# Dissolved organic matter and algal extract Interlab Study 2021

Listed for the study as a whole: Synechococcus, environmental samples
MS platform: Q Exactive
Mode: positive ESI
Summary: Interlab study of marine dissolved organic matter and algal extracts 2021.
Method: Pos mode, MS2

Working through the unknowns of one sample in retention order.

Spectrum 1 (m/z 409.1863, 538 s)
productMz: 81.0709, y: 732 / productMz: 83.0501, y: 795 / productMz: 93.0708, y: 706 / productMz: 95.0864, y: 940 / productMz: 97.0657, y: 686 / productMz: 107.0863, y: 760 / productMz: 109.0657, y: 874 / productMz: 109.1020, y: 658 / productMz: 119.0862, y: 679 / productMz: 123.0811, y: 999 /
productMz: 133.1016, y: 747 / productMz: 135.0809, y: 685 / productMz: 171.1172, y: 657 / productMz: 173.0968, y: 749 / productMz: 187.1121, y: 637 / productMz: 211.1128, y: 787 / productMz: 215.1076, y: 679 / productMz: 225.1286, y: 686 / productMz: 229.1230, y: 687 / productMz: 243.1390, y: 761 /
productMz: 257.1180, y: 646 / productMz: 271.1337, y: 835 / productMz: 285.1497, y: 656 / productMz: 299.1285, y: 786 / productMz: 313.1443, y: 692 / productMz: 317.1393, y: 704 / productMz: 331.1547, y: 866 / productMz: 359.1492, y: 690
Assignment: C21H29O8+; most likely C21H28O8 as [M+H]+. No structure assigned. Confidence 0.86.
Fragment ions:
  m/z 81.0709 C6H9+
  m/z 83.0501 C5H7O+
  m/z 93.0708 C7H9+
  m/z 95.0864 C7H11+
  m/z 97.0657 C6H9O+
  m/z 107.0863 C8H11+
  m/z 109.0657 C7H9O+
  m/z 109.1020 C8H13+
  m/z 119.0862 C9H11+
  m/z 171.1172 C13H15+
  m/z 173.0968 C12H13O+
  m/z 187.1121 C13H15O+
  m/z 211.1128 C15H15O+
  m/z 215.1076 C14H15O2+
  m/z 225.1286 C16H17O+
  m/z 229.1230 C15H17O2+
  m/z 243.1390 C16H19O2+
  m/z 257.1180 C16H17O3+
  m/z 271.1337 C17H19O3+
  m/z 285.1497 C18H21O3+

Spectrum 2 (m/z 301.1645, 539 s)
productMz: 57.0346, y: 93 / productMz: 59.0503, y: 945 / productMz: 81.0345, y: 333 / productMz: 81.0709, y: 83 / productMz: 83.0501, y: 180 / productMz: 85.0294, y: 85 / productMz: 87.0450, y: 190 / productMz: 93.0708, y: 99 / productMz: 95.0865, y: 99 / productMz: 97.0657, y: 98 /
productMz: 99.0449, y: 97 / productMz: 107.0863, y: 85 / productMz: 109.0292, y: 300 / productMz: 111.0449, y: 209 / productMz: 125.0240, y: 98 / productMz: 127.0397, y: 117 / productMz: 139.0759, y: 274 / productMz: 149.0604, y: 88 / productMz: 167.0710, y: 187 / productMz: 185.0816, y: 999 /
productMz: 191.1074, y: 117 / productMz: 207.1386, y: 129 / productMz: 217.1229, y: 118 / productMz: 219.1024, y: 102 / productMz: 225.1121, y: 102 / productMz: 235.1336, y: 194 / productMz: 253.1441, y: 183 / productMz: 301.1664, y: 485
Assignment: C15H25O6+; most likely C15H24O6 as [M+H]+. No structure assigned. Confidence 0.78.
Possible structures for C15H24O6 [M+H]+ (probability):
  14% CC1(C)OC2C3OC(C)(C)OC3C3OC(C)(C)OC3C2O1
  4% C=CCOCC1OC2OC(C)(C)OC2C2OC(C)(C)OC12
  82% other
Fragment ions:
  m/z 57.0346 C3H5O+
  m/z 59.0503 C3H7O+
  m/z 81.0345 C5H5O+
  m/z 81.0709 C6H9+
  m/z 83.0501 C5H7O+
  m/z 85.0294 C4H5O2+
  m/z 87.0450 C4H7O2+
  m/z 93.0708 C7H9+
  m/z 95.0865 C7H11+
  m/z 97.0657 C6H9O+
  m/z 99.0449 C5H7O2+
  m/z 107.0863 C8H11+
  m/z 109.0292 C6H5O2+
  m/z 111.0449 C6H7O2+
  m/z 125.0240 C6H5O3+
  m/z 127.0397 C6H7O3+
  m/z 139.0759 C8H11O2+
  m/z 149.0604 C9H9O2+
  m/z 167.0710 C9H11O3+
  m/z 185.0816 C9H13O4+
  m/z 191.1074 C12H15O2+
  m/z 207.1386 C13H19O2+
  m/z 217.1229 C14H17O2+
  m/z 219.1024 C13H15O3+
  m/z 235.1336 C14H19O3+
  m/z 253.1441 C14H21O4+
  m/z 301.1664 precursor

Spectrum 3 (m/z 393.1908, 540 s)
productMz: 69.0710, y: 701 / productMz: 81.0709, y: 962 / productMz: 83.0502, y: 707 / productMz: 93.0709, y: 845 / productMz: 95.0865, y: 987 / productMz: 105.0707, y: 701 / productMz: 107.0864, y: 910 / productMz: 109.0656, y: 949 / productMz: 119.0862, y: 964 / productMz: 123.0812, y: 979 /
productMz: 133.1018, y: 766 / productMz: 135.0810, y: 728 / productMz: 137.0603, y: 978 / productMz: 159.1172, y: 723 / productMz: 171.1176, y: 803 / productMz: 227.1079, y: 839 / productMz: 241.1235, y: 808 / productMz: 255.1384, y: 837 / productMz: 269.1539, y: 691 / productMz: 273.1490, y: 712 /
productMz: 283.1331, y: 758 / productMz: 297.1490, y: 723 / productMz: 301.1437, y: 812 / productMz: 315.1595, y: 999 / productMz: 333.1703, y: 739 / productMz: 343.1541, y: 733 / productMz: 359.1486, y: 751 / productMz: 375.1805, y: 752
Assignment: C21H29O7+; most likely C21H28O7 as [M+H]+. No structure assigned. Confidence 0.85.
Fragment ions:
  m/z 69.0710 C5H9+
  m/z 81.0709 C6H9+
  m/z 83.0502 C5H7O+
  m/z 93.0709 C7H9+
  m/z 95.0865 C7H11+
  m/z 105.0707 C8H9+
  m/z 107.0864 C8H11+
  m/z 109.0656 C7H9O+
  m/z 119.0862 C9H11+
  m/z 137.0603 C8H9O2+
  m/z 159.1172 C12H15+
  m/z 171.1176 C13H15+
  m/z 227.1079 C15H15O2+
  m/z 241.1235 C16H17O2+

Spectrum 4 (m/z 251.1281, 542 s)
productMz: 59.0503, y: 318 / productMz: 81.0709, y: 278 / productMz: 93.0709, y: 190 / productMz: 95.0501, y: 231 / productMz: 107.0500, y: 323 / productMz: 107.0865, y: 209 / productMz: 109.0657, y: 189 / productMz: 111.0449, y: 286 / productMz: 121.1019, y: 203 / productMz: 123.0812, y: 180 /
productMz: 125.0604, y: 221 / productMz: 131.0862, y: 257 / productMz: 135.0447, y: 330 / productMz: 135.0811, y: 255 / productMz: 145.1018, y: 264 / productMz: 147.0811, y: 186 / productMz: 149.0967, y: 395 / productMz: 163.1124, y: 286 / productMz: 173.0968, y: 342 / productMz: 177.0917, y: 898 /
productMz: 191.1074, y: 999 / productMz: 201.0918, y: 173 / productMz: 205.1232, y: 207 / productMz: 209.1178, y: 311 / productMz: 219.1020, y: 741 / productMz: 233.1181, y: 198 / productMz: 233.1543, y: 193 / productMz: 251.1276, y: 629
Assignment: Mass differences fit H2O to 233.1181, C2H2O to 209.1178, CH2O2 to 205.1232, C2H4O2 to 191.1074. Low-mass fragments fit 173.0968 C12H13O+, 163.1124 C11H15O+, 149.0967 C10H13O+, 147.0811 C10H11O+, 131.0862 C10H11+, 125.0604 C7H9O2+, 111.0449 C6H7O2+, 109.0657 C7H9O+, 107.0865 C8H11+, 107.0500 C7H7O+, 95.0501 C6H7O+, 93.0709 C7H9+. No formula scored well. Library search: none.

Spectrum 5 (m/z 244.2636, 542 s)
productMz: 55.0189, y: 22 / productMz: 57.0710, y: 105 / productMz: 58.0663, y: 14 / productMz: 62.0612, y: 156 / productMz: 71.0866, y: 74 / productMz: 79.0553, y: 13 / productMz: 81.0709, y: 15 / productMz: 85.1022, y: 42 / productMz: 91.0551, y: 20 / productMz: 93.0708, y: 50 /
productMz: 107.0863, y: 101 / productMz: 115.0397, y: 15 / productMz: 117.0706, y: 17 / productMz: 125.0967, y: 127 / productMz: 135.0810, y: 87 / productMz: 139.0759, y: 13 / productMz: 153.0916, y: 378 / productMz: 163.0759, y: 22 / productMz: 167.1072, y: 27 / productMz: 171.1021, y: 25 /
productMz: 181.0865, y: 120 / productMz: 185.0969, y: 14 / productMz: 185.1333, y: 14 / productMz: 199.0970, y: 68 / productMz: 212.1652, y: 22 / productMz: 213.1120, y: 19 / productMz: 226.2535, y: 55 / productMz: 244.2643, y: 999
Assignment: The ion is C15H34NO+.

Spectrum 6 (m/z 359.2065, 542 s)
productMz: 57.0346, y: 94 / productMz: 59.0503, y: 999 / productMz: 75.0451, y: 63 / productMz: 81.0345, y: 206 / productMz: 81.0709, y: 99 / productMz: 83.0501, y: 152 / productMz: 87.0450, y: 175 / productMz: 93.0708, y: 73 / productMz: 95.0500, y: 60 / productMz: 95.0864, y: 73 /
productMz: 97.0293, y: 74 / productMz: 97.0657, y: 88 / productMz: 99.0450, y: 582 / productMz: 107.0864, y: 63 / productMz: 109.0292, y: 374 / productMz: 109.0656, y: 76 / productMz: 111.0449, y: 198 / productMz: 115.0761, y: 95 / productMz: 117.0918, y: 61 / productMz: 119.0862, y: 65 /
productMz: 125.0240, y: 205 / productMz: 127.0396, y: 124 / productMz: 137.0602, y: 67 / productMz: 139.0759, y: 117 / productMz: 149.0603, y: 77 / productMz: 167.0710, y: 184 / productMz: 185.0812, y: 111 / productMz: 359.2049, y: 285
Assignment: C18H31O7+; most likely C18H30O7 as [M+H]+. No structure assigned. Confidence 0.78.
Fragment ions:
  m/z 57.0346 C3H5O+
  m/z 59.0503 C3H7O+
  m/z 75.0451 C3H7O2+
  m/z 81.0345 C5H5O+
  m/z 81.0709 C6H9+
  m/z 83.0501 C5H7O+
  m/z 87.0450 C4H7O2+
  m/z 93.0708 C7H9+
  m/z 95.0500 C6H7O+
  m/z 95.0864 C7H11+
  m/z 97.0293 C5H5O2+
  m/z 97.0657 C6H9O+
  m/z 99.0450 C5H7O2+
  m/z 107.0864 C8H11+
  m/z 109.0292 C6H5O2+
  m/z 109.0656 C7H9O+
  m/z 111.0449 C6H7O2+
  m/z 115.0761 C6H11O2+
  m/z 117.0918 C6H13O2+
  m/z 119.0862 C9H11+
  m/z 125.0240 C6H5O3+
  m/z 127.0396 C6H7O3+
  m/z 137.0602 C8H9O2+
  m/z 139.0759 C8H11O2+
  m/z 149.0603 C9H9O2+
  m/z 167.0710 C9H11O3+
  m/z 185.0812 C9H13O4+
  m/z 359.2049 precursor

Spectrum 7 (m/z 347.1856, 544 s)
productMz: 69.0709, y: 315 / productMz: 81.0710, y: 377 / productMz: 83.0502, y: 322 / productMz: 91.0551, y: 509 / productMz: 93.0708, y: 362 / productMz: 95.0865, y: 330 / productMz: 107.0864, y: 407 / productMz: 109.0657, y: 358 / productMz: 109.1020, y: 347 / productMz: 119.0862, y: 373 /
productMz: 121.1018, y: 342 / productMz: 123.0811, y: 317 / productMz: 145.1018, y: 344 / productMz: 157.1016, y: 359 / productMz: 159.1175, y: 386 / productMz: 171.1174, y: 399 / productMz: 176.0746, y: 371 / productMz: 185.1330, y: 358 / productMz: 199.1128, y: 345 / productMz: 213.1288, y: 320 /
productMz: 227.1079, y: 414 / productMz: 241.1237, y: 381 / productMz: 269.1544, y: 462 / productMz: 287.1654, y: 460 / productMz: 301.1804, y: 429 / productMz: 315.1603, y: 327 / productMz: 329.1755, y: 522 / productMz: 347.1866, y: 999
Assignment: The ion is C20H27O5+. Confidence 0.99.
Fragment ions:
  m/z 69.0709 C5H9+
  m/z 81.0710 C6H9+
  m/z 83.0502 C5H7O+
  m/z 91.0551 C7H7+
  m/z 93.0708 C7H9+
  m/z 95.0865 C7H11+
  m/z 107.0864 C8H11+
  m/z 109.0657 C7H9O+
  m/z 109.1020 C8H13+
  m/z 119.0862 C9H11+
  m/z 157.1016 C12H13+
  m/z 159.1175 C12H15+
  m/z 171.1174 C13H15+
  m/z 185.1330 C14H17+
  m/z 199.1128 C14H15O+
  m/z 213.1288 C15H17O+
  m/z 227.1079 C15H15O2+
  m/z 241.1237 C16H17O2+
  m/z 287.1654 C18H23O3+
  m/z 315.1603 C19H23O4+
  m/z 347.1866 precursor

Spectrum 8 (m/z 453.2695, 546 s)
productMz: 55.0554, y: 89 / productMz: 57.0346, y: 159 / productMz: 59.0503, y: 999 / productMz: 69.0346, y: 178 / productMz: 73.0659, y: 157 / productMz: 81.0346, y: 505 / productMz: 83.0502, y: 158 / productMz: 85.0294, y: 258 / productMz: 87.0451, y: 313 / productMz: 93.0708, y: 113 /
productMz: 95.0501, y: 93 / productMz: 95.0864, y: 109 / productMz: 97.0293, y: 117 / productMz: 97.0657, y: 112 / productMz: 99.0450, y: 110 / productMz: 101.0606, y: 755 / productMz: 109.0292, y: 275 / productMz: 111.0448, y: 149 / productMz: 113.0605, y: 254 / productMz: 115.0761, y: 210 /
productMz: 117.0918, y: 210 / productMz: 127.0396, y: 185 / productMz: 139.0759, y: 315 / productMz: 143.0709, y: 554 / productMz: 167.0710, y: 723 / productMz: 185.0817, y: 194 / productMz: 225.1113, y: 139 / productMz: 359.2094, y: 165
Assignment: C21H41O10+; most likely C21H40O10 as [M+H]+. No structure assigned. Confidence 0.76.
Fragment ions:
  m/z 55.0554 C4H7+
  m/z 57.0346 C3H5O+
  m/z 59.0503 C3H7O+
  m/z 69.0346 C4H5O+
  m/z 73.0659 C4H9O+
  m/z 81.0346 C5H5O+
  m/z 83.0502 C5H7O+
  m/z 85.0294 C4H5O2+
  m/z 87.0451 C4H7O2+
  m/z 93.0708 C7H9+
  m/z 95.0501 C6H7O+
  m/z 95.0864 C7H11+
  m/z 97.0293 C5H5O2+
  m/z 97.0657 C6H9O+
  m/z 99.0450 C5H7O2+
  m/z 101.0606 C5H9O2+
  m/z 109.0292 C6H5O2+
  m/z 111.0448 C6H7O2+
  m/z 113.0605 C6H9O2+
  m/z 115.0761 C6H11O2+
  m/z 117.0918 C6H13O2+
  m/z 127.0396 C6H7O3+
  m/z 139.0759 C8H11O2+
  m/z 143.0709 C7H11O3+
  m/z 167.0710 C9H11O3+
  m/z 185.0817 C9H13O4+
  m/z 359.2094 C18H31O7+

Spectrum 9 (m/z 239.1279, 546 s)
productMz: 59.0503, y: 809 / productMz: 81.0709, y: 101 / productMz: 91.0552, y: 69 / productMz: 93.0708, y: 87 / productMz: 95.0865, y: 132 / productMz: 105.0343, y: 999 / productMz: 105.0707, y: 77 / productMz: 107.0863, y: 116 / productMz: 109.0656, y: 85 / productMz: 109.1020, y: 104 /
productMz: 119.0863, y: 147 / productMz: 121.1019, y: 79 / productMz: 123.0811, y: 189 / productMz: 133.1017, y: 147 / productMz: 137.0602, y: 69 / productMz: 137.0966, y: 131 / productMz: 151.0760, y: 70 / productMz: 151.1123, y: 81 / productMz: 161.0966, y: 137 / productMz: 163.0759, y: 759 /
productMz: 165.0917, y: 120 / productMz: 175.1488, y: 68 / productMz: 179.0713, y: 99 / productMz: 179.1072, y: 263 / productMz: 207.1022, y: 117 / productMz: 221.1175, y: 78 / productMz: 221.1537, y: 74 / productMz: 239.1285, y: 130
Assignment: C13H19O4+; most likely C13H18O4 as [M+H]+. No structure assigned. Confidence 0.89.
Fragment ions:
  m/z 59.0503 C3H7O+
  m/z 81.0709 C6H9+
  m/z 91.0552 C7H7+
  m/z 93.0708 C7H9+
  m/z 95.0865 C7H11+
  m/z 105.0343 C7H5O+
  m/z 105.0707 C8H9+
  m/z 107.0863 C8H11+
  m/z 109.0656 C7H9O+
  m/z 109.1020 C8H13+
  m/z 119.0863 C9H11+
  m/z 137.0602 C8H9O2+
  m/z 137.0966 C9H13O+
  m/z 151.0760 C9H11O2+
  m/z 151.1123 C10H15O+
  m/z 161.0966 C11H13O+
  m/z 163.0759 C10H11O2+
  m/z 165.0917 C10H13O2+
  m/z 179.0713 C10H11O3+
  m/z 179.1072 C11H15O2+
  m/z 207.1022 C12H15O3+
  m/z 239.1285 precursor

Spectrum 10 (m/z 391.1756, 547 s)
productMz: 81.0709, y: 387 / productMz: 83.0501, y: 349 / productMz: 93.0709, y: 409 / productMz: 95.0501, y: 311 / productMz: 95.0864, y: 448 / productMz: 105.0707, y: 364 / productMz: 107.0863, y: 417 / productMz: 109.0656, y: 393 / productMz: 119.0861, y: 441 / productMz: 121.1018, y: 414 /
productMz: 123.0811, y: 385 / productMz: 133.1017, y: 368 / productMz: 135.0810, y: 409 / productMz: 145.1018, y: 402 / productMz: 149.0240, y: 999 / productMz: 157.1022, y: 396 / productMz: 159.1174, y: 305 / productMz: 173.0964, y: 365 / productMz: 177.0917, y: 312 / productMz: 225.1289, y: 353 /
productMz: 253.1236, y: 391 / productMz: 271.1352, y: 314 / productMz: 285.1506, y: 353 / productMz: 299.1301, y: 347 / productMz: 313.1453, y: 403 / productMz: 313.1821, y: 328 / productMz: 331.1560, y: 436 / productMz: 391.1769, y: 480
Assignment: C21H27O7+; most likely C21H26O7 as [M+H]+. No structure assigned. This scan alone may not settle the call. Confidence 0.89.
Possible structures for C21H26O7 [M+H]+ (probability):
  35% Salvinorin B, COC(=O)C1CC(O)C(=O)C2C1(C)CCC1C(=O)OC(c3ccoc3)CC12C
  6% C=C1CC23CC1(O)CCC2C12C=COC(O1)C(C)(C(=O)OC)C2C3C(=O)OC
  59% other
Fragment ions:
  m/z 81.0709 C6H9+
  m/z 83.0501 C5H7O+
  m/z 93.0709 C7H9+
  m/z 95.0501 C6H7O+
  m/z 95.0864 C7H11+
  m/z 105.0707 C8H9+
  m/z 107.0863 C8H11+
  m/z 109.0656 C7H9O+
  m/z 119.0861 C9H11+
  m/z 149.0240 C8H5O3+
  m/z 157.1022 C12H13+
  m/z 159.1174 C12H15+
  m/z 173.0964 C12H13O+
  m/z 177.0917 C11H13O2+
  m/z 225.1289 C16H17O+
  m/z 253.1236 C17H17O2+
  m/z 271.1352 C17H19O3+
  m/z 285.1506 C18H21O3+
  m/z 299.1301 C18H19O4+
  m/z 313.1453 C19H21O4+
  m/z 313.1821 C20H25O3+
  m/z 331.1560 C19H23O5+
  m/z 391.1769 precursor

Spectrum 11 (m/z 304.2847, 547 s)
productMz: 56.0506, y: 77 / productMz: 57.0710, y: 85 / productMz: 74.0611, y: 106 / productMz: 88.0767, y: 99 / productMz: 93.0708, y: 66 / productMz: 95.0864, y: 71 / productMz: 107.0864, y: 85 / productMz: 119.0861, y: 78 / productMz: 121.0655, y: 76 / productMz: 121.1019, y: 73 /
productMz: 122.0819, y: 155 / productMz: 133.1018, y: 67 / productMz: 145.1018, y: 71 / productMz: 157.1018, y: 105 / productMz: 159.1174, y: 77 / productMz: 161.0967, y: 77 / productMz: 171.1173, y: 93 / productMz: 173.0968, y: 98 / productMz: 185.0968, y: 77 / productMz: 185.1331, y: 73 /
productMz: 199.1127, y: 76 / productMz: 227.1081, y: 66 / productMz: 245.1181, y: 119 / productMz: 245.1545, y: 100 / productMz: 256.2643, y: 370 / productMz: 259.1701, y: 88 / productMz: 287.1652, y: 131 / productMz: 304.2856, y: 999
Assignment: Tentative composition C17H38NO3+.

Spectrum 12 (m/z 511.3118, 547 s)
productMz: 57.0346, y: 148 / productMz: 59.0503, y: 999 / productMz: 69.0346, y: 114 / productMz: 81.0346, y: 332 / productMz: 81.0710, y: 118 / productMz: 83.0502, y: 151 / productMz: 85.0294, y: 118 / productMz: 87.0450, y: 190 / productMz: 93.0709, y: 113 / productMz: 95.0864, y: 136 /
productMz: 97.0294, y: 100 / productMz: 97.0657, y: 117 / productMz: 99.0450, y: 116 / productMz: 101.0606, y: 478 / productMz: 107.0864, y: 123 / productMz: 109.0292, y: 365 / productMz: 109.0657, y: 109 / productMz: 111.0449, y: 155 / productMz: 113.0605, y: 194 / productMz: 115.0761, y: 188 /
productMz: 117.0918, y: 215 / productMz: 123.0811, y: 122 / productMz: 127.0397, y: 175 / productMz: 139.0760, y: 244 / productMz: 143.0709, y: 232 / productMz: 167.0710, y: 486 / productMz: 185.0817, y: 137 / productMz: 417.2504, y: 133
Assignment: Tentative composition C24H47O11+. Confidence 0.58.
Fragment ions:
  m/z 57.0346 C3H5O+
  m/z 59.0503 C3H7O+
  m/z 69.0346 C4H5O+
  m/z 81.0346 C5H5O+
  m/z 81.0710 C6H9+
  m/z 83.0502 C5H7O+
  m/z 85.0294 C4H5O2+
  m/z 87.0450 C4H7O2+
  m/z 93.0709 C7H9+
  m/z 95.0864 C7H11+
  m/z 97.0294 C5H5O2+
  m/z 97.0657 C6H9O+
  m/z 99.0450 C5H7O2+
  m/z 101.0606 C5H9O2+
  m/z 107.0864 C8H11+
  m/z 109.0292 C6H5O2+
  m/z 109.0657 C7H9O+
  m/z 111.0449 C6H7O2+
  m/z 113.0605 C6H9O2+
  m/z 115.0761 C6H11O2+
  m/z 117.0918 C6H13O2+
  m/z 127.0397 C6H7O3+
  m/z 139.0760 C8H11O2+
  m/z 143.0709 C7H11O3+
  m/z 167.0710 C9H11O3+
  m/z 185.0817 C9H13O4+
  m/z 417.2504 C21H37O8+

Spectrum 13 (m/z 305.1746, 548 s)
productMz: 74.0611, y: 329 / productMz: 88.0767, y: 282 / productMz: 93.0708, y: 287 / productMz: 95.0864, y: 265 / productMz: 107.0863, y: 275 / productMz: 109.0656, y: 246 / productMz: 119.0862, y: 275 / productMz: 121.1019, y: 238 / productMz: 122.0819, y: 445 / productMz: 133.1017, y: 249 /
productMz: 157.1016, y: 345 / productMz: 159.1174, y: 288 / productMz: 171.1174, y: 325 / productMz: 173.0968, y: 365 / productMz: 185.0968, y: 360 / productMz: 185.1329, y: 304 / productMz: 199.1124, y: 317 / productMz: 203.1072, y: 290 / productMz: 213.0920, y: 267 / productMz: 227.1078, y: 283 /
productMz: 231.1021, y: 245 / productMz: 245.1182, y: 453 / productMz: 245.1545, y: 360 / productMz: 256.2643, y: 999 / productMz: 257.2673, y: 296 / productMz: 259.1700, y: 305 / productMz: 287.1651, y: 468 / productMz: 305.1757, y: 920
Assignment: C18H25O4+; most likely C18H24O4 as [M+H]+. No structure assigned. Confidence 0.74.
Fragment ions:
  m/z 93.0708 C7H9+
  m/z 95.0864 C7H11+
  m/z 107.0863 C8H11+
  m/z 109.0656 C7H9O+
  m/z 119.0862 C9H11+
  m/z 157.1016 C12H13+
  m/z 159.1174 C12H15+
  m/z 171.1174 C13H15+
  m/z 173.0968 C12H13O+
  m/z 185.0968 C13H13O+
  m/z 185.1329 C14H17+
  m/z 199.1124 C14H15O+
  m/z 203.1072 C13H15O2+
  m/z 227.1078 C15H15O2+
  m/z 245.1182 C15H17O3+
  m/z 245.1545 C16H21O2+
  m/z 259.1700 C17H23O2+
  m/z 287.1651 C18H23O3+
  m/z 305.1757 precursor

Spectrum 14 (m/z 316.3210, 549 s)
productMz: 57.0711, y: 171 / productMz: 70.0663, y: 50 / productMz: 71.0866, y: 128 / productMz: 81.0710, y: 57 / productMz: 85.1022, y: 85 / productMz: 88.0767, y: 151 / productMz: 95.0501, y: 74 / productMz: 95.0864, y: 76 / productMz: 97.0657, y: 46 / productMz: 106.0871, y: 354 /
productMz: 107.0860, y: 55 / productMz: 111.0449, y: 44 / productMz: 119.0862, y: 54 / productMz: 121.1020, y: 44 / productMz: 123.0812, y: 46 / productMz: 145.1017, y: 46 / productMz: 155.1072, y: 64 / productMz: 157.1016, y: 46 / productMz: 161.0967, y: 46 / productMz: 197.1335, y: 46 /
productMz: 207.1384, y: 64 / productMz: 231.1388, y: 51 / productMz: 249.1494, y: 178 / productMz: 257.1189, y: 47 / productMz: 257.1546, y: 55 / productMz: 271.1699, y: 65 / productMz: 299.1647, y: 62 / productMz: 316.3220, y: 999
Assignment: Tentative composition C19H42NO2+.

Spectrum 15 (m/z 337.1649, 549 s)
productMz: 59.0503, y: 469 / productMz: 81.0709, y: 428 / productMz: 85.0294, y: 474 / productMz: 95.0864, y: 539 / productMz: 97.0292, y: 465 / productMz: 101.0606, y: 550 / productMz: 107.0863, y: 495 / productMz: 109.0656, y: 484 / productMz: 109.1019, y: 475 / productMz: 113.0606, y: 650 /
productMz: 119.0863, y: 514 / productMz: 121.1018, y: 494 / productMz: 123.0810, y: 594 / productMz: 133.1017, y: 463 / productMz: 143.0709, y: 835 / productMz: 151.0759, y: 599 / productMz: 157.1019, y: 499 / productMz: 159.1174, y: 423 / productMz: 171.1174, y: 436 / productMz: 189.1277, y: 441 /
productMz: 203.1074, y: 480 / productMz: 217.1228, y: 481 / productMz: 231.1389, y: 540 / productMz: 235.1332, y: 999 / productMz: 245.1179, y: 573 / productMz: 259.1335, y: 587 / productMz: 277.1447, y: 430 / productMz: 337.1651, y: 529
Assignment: The ion is C18H25O6+. Confidence 0.99.
Fragment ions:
  m/z 59.0503 C3H7O+
  m/z 81.0709 C6H9+
  m/z 85.0294 C4H5O2+
  m/z 95.0864 C7H11+
  m/z 97.0292 C5H5O2+
  m/z 101.0606 C5H9O2+
  m/z 107.0863 C8H11+
  m/z 109.0656 C7H9O+
  m/z 109.1019 C8H13+
  m/z 113.0606 C6H9O2+
  m/z 119.0863 C9H11+
  m/z 143.0709 C7H11O3+
  m/z 151.0759 C9H11O2+
  m/z 157.1019 C12H13+
  m/z 159.1174 C12H15+
  m/z 171.1174 C13H15+
  m/z 189.1277 C13H17O+
  m/z 203.1074 C13H15O2+
  m/z 217.1228 C14H17O2+
  m/z 231.1389 C15H19O2+
  m/z 245.1179 C15H17O3+
  m/z 277.1447 C16H21O4+
  m/z 337.1651 precursor

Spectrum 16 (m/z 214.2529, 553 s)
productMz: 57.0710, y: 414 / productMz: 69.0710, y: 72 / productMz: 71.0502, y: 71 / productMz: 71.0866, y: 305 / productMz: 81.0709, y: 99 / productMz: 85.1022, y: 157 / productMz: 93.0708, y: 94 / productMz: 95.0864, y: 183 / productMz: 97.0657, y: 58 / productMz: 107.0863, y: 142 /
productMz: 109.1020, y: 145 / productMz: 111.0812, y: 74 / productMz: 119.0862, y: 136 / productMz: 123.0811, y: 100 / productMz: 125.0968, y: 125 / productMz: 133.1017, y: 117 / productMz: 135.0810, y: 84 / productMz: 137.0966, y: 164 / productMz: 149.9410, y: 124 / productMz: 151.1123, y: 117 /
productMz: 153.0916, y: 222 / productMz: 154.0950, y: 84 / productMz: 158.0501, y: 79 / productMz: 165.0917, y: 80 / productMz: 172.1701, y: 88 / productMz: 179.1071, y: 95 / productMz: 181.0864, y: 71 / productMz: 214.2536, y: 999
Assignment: The ion is C14H32N+.

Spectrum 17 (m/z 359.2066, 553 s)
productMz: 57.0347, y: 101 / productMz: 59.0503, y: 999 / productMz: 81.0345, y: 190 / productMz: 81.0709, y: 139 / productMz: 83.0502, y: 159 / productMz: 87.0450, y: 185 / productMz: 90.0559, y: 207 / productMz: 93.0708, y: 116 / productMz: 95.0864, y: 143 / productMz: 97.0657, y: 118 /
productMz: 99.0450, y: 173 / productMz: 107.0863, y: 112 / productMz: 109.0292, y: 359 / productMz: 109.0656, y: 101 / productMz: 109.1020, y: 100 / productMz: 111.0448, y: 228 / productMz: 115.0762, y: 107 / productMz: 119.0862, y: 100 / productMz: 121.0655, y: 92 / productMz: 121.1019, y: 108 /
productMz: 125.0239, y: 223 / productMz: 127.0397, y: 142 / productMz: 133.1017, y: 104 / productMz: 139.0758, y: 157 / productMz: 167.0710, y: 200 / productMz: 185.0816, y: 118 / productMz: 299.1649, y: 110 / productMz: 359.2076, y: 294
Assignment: C18H31O7+; most likely C18H30O7 as [M+H]+. No structure assigned. Confidence 0.85.
Fragment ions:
  m/z 57.0347 C3H5O+
  m/z 59.0503 C3H7O+
  m/z 81.0345 C5H5O+
  m/z 81.0709 C6H9+
  m/z 83.0502 C5H7O+
  m/z 87.0450 C4H7O2+
  m/z 93.0708 C7H9+
  m/z 95.0864 C7H11+
  m/z 97.0657 C6H9O+
  m/z 99.0450 C5H7O2+
  m/z 107.0863 C8H11+
  m/z 109.0292 C6H5O2+
  m/z 109.0656 C7H9O+
  m/z 109.1020 C8H13+
  m/z 111.0448 C6H7O2+
  m/z 115.0762 C6H11O2+
  m/z 119.0862 C9H11+
  m/z 121.0655 C8H9O+
  m/z 125.0239 C6H5O3+
  m/z 127.0397 C6H7O3+
  m/z 139.0758 C8H11O2+
  m/z 167.0710 C9H11O3+
  m/z 185.0816 C9H13O4+
  m/z 359.2076 precursor

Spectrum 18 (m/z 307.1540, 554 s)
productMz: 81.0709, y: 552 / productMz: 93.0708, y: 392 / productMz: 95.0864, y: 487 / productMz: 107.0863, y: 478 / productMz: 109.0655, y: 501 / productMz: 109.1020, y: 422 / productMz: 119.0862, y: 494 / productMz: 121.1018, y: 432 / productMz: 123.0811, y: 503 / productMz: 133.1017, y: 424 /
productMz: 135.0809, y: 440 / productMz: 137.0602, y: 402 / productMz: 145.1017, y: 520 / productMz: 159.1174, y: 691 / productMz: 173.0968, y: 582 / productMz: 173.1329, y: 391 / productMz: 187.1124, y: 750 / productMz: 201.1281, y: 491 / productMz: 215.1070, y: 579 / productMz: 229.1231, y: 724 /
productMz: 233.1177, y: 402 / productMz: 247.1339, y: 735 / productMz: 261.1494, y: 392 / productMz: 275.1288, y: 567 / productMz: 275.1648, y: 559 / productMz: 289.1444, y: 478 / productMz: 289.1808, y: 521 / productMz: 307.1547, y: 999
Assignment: C17H23O5+; most likely C17H22O5 as [M+H]+. No structure assigned. Confidence 0.77.
Fragment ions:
  m/z 81.0709 C6H9+
  m/z 93.0708 C7H9+
  m/z 95.0864 C7H11+
  m/z 107.0863 C8H11+
  m/z 109.0655 C7H9O+
  m/z 109.1020 C8H13+
  m/z 119.0862 C9H11+
  m/z 137.0602 C8H9O2+
  m/z 159.1174 C12H15+
  m/z 173.0968 C12H13O+
  m/z 173.1329 C13H17+
  m/z 187.1124 C13H15O+
  m/z 201.1281 C14H17O+
  m/z 229.1231 C15H17O2+
  m/z 247.1339 C15H19O3+
  m/z 261.1494 C16H21O3+
  m/z 275.1288 C16H19O4+
  m/z 289.1444 C17H21O4+
  m/z 307.1547 precursor

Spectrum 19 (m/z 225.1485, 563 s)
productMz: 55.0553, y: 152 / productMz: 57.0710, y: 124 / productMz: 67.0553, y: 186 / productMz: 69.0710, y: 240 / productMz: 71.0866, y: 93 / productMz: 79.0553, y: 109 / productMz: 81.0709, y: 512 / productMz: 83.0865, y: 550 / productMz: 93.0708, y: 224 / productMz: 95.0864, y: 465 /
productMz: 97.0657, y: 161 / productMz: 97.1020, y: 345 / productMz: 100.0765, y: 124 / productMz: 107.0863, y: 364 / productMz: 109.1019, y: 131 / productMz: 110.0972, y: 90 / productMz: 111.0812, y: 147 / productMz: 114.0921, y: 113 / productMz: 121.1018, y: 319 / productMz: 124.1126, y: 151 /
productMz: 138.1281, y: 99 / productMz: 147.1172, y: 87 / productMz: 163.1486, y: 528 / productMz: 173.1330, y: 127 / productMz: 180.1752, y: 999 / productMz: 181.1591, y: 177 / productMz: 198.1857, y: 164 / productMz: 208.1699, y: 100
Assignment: The ion is C13H21O3+. Confidence 0.98.
Fragment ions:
  m/z 55.0553 C4H7+
  m/z 57.0710 C4H9+
  m/z 67.0553 C5H7+
  m/z 69.0710 C5H9+
  m/z 71.0866 C5H11+
  m/z 79.0553 C6H7+
  m/z 81.0709 C6H9+
  m/z 83.0865 C6H11+
  m/z 93.0708 C7H9+
  m/z 95.0864 C7H11+
  m/z 97.0657 C6H9O+
  m/z 97.1020 C7H13+
  m/z 107.0863 C8H11+
  m/z 109.1019 C8H13+
  m/z 111.0812 C7H11O+
  m/z 147.1172 C11H15+
  m/z 163.1486 C12H19+
  m/z 181.1591 C12H21O+
